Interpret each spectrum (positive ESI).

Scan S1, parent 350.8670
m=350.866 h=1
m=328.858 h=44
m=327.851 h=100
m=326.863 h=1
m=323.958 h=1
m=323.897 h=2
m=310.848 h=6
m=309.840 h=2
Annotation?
Reads as inorganic or metal-containing ion. Energy setting: 35.

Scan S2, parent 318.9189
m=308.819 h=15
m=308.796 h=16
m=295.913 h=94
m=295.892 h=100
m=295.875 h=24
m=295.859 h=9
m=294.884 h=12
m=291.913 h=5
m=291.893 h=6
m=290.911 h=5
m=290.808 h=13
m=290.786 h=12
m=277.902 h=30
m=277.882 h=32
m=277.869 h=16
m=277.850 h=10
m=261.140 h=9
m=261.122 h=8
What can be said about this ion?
Reads as inorganic or metal-containing ion. Energy setting: 35.

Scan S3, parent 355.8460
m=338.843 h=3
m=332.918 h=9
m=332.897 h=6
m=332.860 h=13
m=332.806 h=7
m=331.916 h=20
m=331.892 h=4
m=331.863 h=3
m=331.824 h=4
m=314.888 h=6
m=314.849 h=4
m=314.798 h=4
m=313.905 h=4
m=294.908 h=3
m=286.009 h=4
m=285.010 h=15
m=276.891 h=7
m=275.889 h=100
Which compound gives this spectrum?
Reads as inorganic or metal-containing ion. Energy setting: 35.
